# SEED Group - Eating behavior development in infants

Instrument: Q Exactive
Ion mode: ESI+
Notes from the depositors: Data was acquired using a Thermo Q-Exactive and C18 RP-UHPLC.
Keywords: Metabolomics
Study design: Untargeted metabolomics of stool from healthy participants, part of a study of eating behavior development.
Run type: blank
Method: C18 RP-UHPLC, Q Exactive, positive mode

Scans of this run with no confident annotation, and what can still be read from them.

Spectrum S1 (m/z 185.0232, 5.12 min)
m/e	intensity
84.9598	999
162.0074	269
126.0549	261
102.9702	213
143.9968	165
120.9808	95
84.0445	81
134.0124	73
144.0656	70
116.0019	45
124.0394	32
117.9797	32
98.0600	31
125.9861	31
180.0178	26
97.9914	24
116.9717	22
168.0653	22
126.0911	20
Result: Probably not a sample metabolite as such: calcium adduct ion, CaC5H9N2O3+. Confidence 0.68.

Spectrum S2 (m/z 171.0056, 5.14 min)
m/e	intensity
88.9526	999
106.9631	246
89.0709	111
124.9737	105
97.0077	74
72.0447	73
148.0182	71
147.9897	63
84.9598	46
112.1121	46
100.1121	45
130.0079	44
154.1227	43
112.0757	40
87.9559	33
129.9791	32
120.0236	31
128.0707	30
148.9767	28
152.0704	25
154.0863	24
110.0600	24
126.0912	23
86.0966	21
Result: Unassigned.

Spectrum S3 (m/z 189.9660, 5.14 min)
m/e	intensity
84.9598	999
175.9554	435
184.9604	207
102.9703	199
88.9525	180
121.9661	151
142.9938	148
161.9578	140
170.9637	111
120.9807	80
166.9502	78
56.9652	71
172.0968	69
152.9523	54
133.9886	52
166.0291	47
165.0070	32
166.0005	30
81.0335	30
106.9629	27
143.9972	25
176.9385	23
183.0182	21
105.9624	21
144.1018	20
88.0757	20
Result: Reads as inorganic or metal-containing ion. Confidence 0.80.

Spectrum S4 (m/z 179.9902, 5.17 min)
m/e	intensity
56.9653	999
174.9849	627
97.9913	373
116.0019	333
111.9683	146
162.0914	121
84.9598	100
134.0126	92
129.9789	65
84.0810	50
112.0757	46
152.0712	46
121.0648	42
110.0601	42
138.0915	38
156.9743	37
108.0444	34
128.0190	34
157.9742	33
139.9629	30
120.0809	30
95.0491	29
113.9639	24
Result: Probably not a sample metabolite as such: calcium adduct ion, CaC5H6N3S+. Confidence 0.62.

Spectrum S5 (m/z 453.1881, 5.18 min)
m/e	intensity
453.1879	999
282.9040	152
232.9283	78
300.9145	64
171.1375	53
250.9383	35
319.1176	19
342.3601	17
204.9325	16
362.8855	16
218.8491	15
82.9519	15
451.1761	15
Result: Composition C24H30NaO7+; not identified further. Another ion of the same compound would help confirm this.

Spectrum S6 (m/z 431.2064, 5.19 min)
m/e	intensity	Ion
133.0648	999	C9H9O+
89.0598	198
133.0858	143
134.0678	54
90.9767	48
297.1322	35
87.0443	33
177.1125	33
111.0440	32
81.0337	30
69.0337	27
226.9529	24
Result: Likely formula C24H30O7 ([M+H]+, ion C24H31O7+). Class: Benzene and substituted derivatives. Confidence 0.88.

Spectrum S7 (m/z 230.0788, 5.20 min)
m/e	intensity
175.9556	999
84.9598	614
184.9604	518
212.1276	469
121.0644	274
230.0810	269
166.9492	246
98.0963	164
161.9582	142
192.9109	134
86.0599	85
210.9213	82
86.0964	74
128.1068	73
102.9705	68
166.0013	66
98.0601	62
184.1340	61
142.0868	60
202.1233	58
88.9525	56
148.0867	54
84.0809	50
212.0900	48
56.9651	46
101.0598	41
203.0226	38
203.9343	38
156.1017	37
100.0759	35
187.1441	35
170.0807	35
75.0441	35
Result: Fragments with one fitting formula: 148.0867 C8H10N3+, 142.0868 C7H12NO2+, 98.0601 C5H8NO+, 86.0964 C5H12N+, 86.0599 C4H8NO+.

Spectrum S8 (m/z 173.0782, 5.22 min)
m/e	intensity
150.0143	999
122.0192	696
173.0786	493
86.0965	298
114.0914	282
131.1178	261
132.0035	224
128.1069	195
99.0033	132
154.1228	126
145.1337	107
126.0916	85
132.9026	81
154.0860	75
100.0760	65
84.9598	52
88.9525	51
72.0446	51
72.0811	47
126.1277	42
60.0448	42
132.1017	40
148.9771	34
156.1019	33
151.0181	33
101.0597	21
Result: Fragments with one fitting formula: 100.0760 C5H10NO+.

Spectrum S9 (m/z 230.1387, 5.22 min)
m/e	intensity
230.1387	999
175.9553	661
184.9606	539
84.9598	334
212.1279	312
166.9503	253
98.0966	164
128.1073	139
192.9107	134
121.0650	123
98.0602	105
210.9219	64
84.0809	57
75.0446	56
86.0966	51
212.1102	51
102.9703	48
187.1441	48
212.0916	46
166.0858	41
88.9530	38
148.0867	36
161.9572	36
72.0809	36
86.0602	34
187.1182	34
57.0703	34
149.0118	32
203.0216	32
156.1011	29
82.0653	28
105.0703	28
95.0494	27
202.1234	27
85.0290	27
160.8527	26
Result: Ion formula probably C11H20NO4+. Another ion of the same compound would help confirm this.

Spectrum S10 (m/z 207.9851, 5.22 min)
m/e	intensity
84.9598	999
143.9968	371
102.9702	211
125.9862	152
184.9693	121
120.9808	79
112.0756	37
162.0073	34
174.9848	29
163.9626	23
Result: Reads as inorganic or metal-containing ion. Confidence 0.80.

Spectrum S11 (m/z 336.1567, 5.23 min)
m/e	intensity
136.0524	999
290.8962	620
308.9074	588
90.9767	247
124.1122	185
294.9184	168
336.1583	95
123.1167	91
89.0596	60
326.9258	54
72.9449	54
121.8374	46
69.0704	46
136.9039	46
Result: Ion formula probably C16H27KNO4+. Another ion of the same compound would help confirm this. Some main peaks are unassigned, so the spectrum may be mixed.

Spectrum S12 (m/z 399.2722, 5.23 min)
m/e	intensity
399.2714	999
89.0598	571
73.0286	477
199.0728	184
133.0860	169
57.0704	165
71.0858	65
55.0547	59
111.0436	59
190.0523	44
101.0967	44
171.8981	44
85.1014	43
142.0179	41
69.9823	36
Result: Fragments with one fitting formula: 133.0860 C6H13O3+, 101.0967 C6H13O+, 89.0598 C4H9O2+, 85.1014 C6H13+, 73.0286 C3H5O2+, 71.0858 C5H11+, 57.0704 C4H9+, 55.0547 C4H7+.

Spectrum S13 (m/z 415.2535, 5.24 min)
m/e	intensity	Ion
89.0597	999	C4H9O2+
119.0855	790	C9H11+
133.0858	502	C6H13O3+
73.0286	204	C3H5O2+
368.8781	148
177.1122	107	C8H17O4+
87.0441	47	C4H7O2+
371.2287	35
392.8586	32
135.0804	29
386.8880	28
120.0891	23
Result: Likely Nonaethylene glycol, OCCOCCOCCOCCOCCOCCOCCOCCOCCO (C18H38O10, [M+H]+). Class: Organooxygen compounds. Confidence 0.88.
Candidates for C18H38O10 [M+H]+, with the chance of each: Nonaethylene glycol, OCCOCCOCCOCCOCCOCCOCCOCCOCCO 0.88; none of these 0.12

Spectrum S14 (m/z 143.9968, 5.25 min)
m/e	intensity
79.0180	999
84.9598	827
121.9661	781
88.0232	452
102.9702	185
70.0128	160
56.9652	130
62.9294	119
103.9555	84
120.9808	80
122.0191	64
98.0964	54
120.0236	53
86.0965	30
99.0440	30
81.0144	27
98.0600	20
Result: Fragments with one fitting formula: 79.0180 C5H3O+.

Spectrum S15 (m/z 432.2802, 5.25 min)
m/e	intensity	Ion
89.0597	999	C4H9O2+
133.0859	751	C6H13O3+
177.1122	169	C8H17O4+
415.2526	133	C18H39O10+
404.8507	83
119.0856	32
107.0701	27
134.0888	26
133.0644	25
87.0441	24
354.8755	24
90.9763	20
Result: Likely Nonaethylene glycol, OCCOCCOCCOCCOCCOCCOCCOCCOCCO (C18H38O10, [M+NH4]+). Class: Organooxygen compounds. Confidence 0.86.
Candidates for C18H38O10 [M+NH4]+, with the chance of each: Nonaethylene glycol, OCCOCCOCCOCCOCCOCCOCCOCCOCCO 0.86; none of these 0.14

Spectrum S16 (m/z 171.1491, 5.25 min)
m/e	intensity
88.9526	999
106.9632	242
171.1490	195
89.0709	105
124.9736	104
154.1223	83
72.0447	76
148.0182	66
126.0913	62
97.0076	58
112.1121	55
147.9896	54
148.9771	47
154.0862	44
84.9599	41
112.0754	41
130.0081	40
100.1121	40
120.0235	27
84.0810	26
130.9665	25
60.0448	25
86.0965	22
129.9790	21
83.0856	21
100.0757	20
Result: Ion formula probably C9H19N2O+. Some main peaks are unassigned, so the spectrum may be mixed.
